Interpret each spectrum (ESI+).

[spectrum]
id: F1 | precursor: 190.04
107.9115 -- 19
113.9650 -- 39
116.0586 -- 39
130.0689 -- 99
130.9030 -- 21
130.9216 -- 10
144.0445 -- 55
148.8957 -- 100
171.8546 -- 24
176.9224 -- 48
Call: Reads as inorganic or metal-containing ion. A better scan would help confirm this. Confidence 0.78. RT 11.1 min.

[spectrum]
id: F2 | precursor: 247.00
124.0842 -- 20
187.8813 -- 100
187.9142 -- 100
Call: Reads as inorganic or metal-containing ion. Confidence 0.80. RT 11.0 min.

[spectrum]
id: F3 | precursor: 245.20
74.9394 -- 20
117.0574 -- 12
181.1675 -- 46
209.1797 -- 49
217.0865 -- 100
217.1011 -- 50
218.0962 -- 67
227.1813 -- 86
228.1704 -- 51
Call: Reads as inorganic or metal-containing ion. A better scan would help confirm this. Confidence 0.78. RT 11.0 min.

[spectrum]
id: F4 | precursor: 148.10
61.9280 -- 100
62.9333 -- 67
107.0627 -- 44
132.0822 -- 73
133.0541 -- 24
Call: Reads as inorganic or metal-containing ion. A better scan would help confirm this. Confidence 0.78. RT 11.1 min.

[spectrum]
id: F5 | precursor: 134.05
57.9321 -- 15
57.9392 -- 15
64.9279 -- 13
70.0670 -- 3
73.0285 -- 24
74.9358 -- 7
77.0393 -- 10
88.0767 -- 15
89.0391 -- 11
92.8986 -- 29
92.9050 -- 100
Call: Reads as inorganic or metal-containing ion. A better scan would help confirm this. Confidence 0.78. RT 11.1 min.

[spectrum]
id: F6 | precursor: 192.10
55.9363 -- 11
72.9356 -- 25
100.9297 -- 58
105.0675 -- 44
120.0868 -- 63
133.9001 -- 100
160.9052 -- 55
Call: Reads as inorganic or metal-containing ion. A better scan would help confirm this. Confidence 0.78. RT 11.1 min.

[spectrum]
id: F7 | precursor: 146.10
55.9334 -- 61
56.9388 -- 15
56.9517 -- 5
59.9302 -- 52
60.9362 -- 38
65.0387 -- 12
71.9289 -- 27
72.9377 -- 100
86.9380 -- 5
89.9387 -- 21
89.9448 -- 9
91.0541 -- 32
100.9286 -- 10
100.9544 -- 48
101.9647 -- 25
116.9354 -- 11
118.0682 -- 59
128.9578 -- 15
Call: Reads as inorganic or metal-containing ion. A better scan would help confirm this. Confidence 0.78. RT 11.1 min.

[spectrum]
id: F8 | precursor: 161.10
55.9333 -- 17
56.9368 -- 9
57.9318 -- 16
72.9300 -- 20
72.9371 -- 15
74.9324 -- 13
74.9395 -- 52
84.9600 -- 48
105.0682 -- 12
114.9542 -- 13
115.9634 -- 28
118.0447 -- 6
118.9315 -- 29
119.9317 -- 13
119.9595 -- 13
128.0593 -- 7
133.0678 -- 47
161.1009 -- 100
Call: Reads as inorganic or metal-containing ion. A better scan would help confirm this. Confidence 0.78. RT 11.1 min.

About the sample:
Acquired on: ABI Sciex 5600 TripleTOF
Sample: run type: standard; chromatography: Reversed phase; ACQUITY UPLC BEH C18 (100 x 2.1mm,1.7um); material: Blood (serum)
Project: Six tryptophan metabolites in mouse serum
